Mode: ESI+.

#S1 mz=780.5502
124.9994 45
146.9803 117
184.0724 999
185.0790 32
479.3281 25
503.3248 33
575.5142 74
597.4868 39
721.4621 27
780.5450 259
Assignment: Best ion formula, uncertain: C42H80NNaO8P+. Likely class: Glycerophospholipids. Estimated probability 0.62. RT 1036 s.

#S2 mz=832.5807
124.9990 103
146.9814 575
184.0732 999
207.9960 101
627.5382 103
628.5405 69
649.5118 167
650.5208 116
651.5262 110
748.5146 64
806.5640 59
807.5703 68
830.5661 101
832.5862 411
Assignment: C48H83NO8P+; most likely C48H82NO8P as [M+H]+. No structure assigned. Estimated probability 0.83. RT 1025 s.
Peaks:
- m/z 832.5862 C48H83NO8P+ (precursor)
- m/z 806.5640 C46H81NO8P+ (loss of C2H2)
- m/z 627.5382 C41H71O4+

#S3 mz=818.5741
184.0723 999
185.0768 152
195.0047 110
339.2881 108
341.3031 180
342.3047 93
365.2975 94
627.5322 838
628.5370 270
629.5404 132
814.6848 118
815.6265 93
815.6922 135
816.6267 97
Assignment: Best ion formula, uncertain: C45H82NNaO8P+. This ion alone may not settle the call. Estimated probability 0.62. RT 763 s.
Peaks:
- m/z 341.3031 C21H41O3+

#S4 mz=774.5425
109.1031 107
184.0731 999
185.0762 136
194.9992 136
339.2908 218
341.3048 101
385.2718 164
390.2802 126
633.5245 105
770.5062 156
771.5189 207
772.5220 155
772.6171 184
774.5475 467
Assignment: Best ion formula, uncertain: C45H77NO7P+. Likely class: Glycerophospholipids. Estimated probability 0.74. RT 806 s.
Peaks:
- m/z 774.5475 C45H77NO7P+ (precursor)
- m/z 633.5245 C43H69O3+
- m/z 390.2802 C27H36NO+
- m/z 341.3048 C21H41O3+
- m/z 339.2908 C21H39O3+

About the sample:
Species: Homo sapiens
Acquired on: maXis
Extract: ethyl acetate:methanol:water 2:2:1
Material: lung tissue
Clinical group: cystic fibrosis
Data set: Cystic Fibrosis Human lung tissue
Repository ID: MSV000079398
